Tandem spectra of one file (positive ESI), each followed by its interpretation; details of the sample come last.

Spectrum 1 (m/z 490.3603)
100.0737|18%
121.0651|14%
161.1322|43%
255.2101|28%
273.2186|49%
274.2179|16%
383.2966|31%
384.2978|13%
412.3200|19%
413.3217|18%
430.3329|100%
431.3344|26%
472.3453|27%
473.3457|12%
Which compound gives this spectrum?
Tentative composition C29H48NO5+. This scan alone may not settle the call. tR 4.9 min.
Candidates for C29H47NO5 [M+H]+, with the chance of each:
CC(=O)OC1CC(CO)CNC12OC1CC3C4CCC5CC(O)CCC5(C)C4CCC3(C)C1C2C (in silico), p=0.10
other, p=0.90
Fragment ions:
100.0737 C5H10NO+
121.0651 C8H9O+
161.1322 C12H17+
255.2101 C19H27+
273.2186 C19H29O+
274.2179 C18H28NO+
383.2966 C26H39O2+
412.3200 C27H42NO2+ (C2H6O3 lost)
413.3217 C24H45O5+ (C5H3N lost)
430.3329 C27H44NO3+ (C2H4O2 lost)

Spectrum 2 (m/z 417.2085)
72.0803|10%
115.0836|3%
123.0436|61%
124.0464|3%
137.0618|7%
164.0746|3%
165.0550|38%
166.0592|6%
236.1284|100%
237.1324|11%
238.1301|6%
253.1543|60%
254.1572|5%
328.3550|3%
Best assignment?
Ion C22H29N2O6+, likely [M+H]+ of C22H28N2O6; structure open. This scan alone may not settle the call. tR 3.5 min.
Candidates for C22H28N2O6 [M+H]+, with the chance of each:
O=C(CCc1ccc(O)c(O)c1)NCCCCNC(=O)CCc1ccc(O)c(O)c1 (in silico), p=0.17
O=C(CCc1ccc(O)cc1O)NCCCCNC(=O)CCc1ccc(O)cc1O, p=0.03
other, p=0.80
Fragment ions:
72.0803 C4H10N+
123.0436 C7H7O2+
165.0550 C9H9O3+
236.1284 C13H18NO3+
253.1543 C13H21N2O3+

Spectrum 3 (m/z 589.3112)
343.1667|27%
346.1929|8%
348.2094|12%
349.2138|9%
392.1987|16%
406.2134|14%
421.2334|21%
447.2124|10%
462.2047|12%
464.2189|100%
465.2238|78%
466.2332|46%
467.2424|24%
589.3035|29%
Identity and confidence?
Ion C33H41N4O6+, likely [M+H]+ of C33H40N4O6; structure open. This scan alone may not settle the call. tR 4.8 min.
Candidates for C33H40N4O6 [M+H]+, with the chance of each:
CC=C1C(=CC2=NC(=Cc3[nH]c(CC4NC(=O)C(CC)=C4C)c(C)c3CCC(=O)O)C(CCC(=O)O)=C2C)NC(=O)C1C (in silico), p=0.10
other, p=0.90
Fragment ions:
348.2094 C15H30N3O6+
447.2124 C28H31O5+
465.2238 C28H33O6+
589.3035 C33H41N4O6+ (precursor)

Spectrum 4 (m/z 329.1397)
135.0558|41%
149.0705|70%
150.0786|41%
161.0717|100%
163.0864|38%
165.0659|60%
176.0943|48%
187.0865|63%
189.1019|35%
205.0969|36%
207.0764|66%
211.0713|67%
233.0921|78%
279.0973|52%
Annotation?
Reads as calcium adduct ion (CaC10H27NO8+). tR 3.1 min.

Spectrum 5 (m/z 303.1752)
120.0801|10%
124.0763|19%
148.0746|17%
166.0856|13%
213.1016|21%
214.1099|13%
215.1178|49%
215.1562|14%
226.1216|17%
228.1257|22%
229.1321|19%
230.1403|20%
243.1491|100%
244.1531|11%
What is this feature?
Tentative composition C17H23N2O3+. This scan alone may not settle the call. tR 5.1 min.
Candidates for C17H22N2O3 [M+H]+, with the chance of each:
CCC1=C(C)C(=O)NC1=Cc1[nH]c(C)c(CCC(=O)O)c1C, p=0.11
other, p=0.89
Fragment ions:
120.0801 C8H10N+
124.0763 C7H10NO+
148.0746 C9H10NO+
166.0856 C9H12NO2+
213.1016 C13H13N2O+ (C4H10O2 lost)
215.1178 C13H15N2O+ (C4H8O2 lost)
226.1216 C15H16NO+ (C2H7NO2 lost)
229.1321 C14H17N2O+ (C3H6O2 lost)
243.1491 C15H19N2O+ (C2H4O2 lost)

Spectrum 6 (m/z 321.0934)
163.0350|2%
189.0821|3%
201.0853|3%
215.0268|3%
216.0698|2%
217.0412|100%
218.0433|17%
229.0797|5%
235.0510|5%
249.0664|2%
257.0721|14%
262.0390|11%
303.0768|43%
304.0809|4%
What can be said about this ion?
Tentatively O=C(O)CNc1cc2c(cc1F)c(=O)c(C(=O)O)cn2C1CC1 (C15H13FN2O5, [M+H]+). tR 4.0 min.
Candidates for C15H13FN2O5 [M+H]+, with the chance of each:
O=C(O)CNc1cc2c(cc1F)c(=O)c(C(=O)O)cn2C1CC1, p=0.61
other, p=0.39
Fragment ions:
217.0412 C11H6FN2O2+
257.0721 C14H10FN2O2+ (CH2O2 + H2O lost)
303.0768 C15H12FN2O4+ (H2O lost)

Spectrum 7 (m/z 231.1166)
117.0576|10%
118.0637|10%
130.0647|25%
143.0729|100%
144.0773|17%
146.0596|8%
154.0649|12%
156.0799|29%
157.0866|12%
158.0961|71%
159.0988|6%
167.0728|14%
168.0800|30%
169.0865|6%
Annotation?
Likely Tetrahydroharman-3-carboxylic acid, CC1NC(C(=O)O)Cc2c1[nH]c1ccccc21 (C13H14N2O2, [M+H]+). Likely class: Harmala alkaloids. tR 3.0 min.
Candidates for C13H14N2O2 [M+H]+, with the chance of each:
Tetrahydroharman-3-carboxylic acid, CC1NC(C(=O)O)Cc2c1[nH]c1ccccc21, p=0.85
other, p=0.15
Fragment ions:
118.0637 C8H8N+
130.0647 C9H8N+ indolylmethyl (quinolinium)
146.0596 C9H8NO+ (C4H7NO lost)
154.0649 C11H8N+ (C2H7NO2 lost)
156.0799 C11H10N+ (C2H5NO2 lost)
158.0961 C11H12N+ (C2H3NO2 lost)
168.0800 C12H10N+ (CH5NO2 lost)

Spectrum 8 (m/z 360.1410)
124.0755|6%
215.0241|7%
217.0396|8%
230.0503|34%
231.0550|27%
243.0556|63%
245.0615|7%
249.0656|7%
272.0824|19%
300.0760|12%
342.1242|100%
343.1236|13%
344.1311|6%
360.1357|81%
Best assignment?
[M+H]+ of C18H18FN3O4; a weak lead is O=CN1CCN(c2cc3c(cc2F)c(=O)c(C(=O)O)cn3C2CC2)CC1 or something close to it. tR 4.4 min.
Candidates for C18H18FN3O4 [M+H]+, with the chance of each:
O=CN1CCN(c2cc3c(cc2F)c(=O)c(C(=O)O)cn3C2CC2)CC1, p=0.27
CN1CCN(c2cc3c(cc2F)c(=O)c(C(=O)O)cn3C2CC2)CC1=O, p=0.24
O=C1CCN(c2cc3c(cc2F)c(=O)c(C(=O)O)cn3C2CC2)CCN1, p=0.09
other, p=0.40
Fragment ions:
217.0396 C11H6FN2O2+
300.0760 C15H11FN3O3+ (C3H8O lost)
342.1242 C18H17FN3O3+ (H2O lost)
360.1357 C18H19FN3O4+ (precursor)

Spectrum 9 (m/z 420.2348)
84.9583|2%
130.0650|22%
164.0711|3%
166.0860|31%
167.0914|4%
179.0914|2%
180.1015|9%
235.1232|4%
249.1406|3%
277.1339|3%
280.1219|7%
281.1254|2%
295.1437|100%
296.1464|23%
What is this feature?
Tentative composition C25H30N3O3+. tR 5.4 min.
Fragment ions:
130.0650 C9H8N+
166.0860 C9H12NO2+
180.1015 C10H14NO2+
235.1232 C16H15N2+

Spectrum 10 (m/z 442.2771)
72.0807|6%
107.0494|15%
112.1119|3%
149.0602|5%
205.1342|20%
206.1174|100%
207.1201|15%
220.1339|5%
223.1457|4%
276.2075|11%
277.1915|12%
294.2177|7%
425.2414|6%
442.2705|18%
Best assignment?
Ion C25H36N3O4+, likely [M+H]+ of C25H35N3O4; structure open. tR 3.5 min.
Candidates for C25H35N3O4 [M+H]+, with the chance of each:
NCCCCN(CCCNC(=O)CCc1ccc(O)cc1)C(=O)CCc1ccc(O)cc1 (in silico), p=0.11
O=C(CCc1ccc(O)cc1)NCCCCNCCCNC(=O)CCc1ccc(O)cc1 (in silico), p=0.05
other, p=0.84
Fragment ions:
72.0807 C4H10N+
107.0494 C7H7O+
149.0602 C9H9O2+
205.1342 C12H17N2O+
206.1174 C12H16NO2+
220.1339 C13H18NO2+
276.2075 C16H26N3O+
425.2414 C25H33N2O4+ (NH3 lost)
442.2705 C25H36N3O4+ (precursor)

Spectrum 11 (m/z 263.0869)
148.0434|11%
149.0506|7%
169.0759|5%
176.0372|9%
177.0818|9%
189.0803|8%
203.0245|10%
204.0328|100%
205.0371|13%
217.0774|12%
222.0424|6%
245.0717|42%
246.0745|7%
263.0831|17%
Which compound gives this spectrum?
Ion C13H12FN2O3+, likely [M+H]+ of C13H11FN2O3; structure open. tR 4.1 min.
Candidates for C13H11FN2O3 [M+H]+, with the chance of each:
Nc1cc2c(cc1F)c(=O)c(C(=O)O)cn2C1CC1, p=0.41
Nc1c(F)ccc2c1c(=O)c(C(=O)O)cn2C1CC1, p=0.03
other, p=0.56
Fragment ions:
149.0506 C8H6FN2+
177.0818 C10H10FN2+ (C3H2O3 lost)
189.0803 C11H10FN2+ (C2H2O3 lost)
217.0774 C12H10FN2O+ (CH2O2 lost)
245.0717 C13H10FN2O2+ (H2O lost)
263.0831 C13H12FN2O3+ (precursor)

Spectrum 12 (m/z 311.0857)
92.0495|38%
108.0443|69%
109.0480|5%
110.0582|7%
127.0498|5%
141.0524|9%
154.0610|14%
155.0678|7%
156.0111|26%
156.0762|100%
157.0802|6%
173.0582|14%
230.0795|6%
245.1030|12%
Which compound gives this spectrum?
Tentatively Sulfadimethoxine, COc1cc(NS(=O)(=O)c2ccc(N)cc2)nc(OC)n1 (C12H14N4O4S, [M+H]+). This scan alone may not settle the call. tR 4.4 min.
Candidates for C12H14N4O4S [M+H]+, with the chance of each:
Sulfadimethoxine, COc1cc(NS(=O)(=O)c2ccc(N)cc2)nc(OC)n1, p=0.51
sulphamoprine, COc1cc(OC)nc(NS(=O)(=O)c2ccc(N)cc2)n1, p=0.06
Sulfadoxine, COc1ncnc(NS(=O)(=O)c2ccc(N)cc2)c1OC, p=0.03
other, p=0.40
Fragment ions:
92.0495 C6H6N+
108.0443 C6H6NO+
127.0498 C5H7N2O2+
154.0610 C6H8N3O2+
156.0111 C6H6NO2S+
156.0762 C6H10N3O2+
245.1030 C12H13N4O2+ (H2O2S lost)

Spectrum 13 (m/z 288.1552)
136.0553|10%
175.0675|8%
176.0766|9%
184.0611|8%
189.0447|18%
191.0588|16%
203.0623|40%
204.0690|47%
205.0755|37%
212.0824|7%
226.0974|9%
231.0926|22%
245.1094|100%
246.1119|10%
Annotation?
Likely metal adduct ion. tR 3.4 min.

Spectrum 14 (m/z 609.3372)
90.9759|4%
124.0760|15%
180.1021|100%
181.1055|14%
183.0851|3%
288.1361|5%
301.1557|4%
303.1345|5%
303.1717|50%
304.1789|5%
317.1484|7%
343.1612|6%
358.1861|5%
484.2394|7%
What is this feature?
Tentative composition C33H45N4O7+. This scan alone may not settle the call. tR 4.7 min.
Candidates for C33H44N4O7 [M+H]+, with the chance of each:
CCC1=C(C)C(Cc2[nH]c(Cc3[nH]c(CC4NC(=O)C(C)=C4CCO)c(C)c3CCC(=O)O)c(CCC(=O)O)c2C)NC1=O, p=0.16
other, p=0.84
Fragment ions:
124.0760 C7H10NO+
180.1021 C10H14NO2+
304.1789 C20H22N3+
484.2394 C26H34N3O6+

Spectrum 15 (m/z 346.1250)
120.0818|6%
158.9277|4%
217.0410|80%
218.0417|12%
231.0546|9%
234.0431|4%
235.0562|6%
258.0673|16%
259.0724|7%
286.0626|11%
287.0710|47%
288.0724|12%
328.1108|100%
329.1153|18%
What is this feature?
Likely 3-oxociprofloxacin, O=C1CN(c2cc3c(cc2F)c(=O)c(C(=O)O)cn3C2CC2)CCN1 (C17H16FN3O4, [M+H]+). tR 4.1 min.
Candidates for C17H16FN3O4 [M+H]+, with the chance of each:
3-oxociprofloxacin, O=C1CN(c2cc3c(cc2F)c(=O)c(C(=O)O)cn3C2CC2)CCN1, p=0.71
other, p=0.29
Fragment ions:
235.0562 C16H8FO+
286.0626 C14H9FN3O3+ (C3H8O lost)
287.0710 C16H12FO4+ (CH5N3 lost)
328.1108 C17H15FN3O3+ (H2O lost)

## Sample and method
Sample origin: Homo sapiens
Instrument: maXis
Preparation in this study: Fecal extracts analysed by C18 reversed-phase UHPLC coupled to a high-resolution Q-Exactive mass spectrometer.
Material: feces
Clinical group: Crohn's disease
Project: IBD Severity Part 2 Human Samples
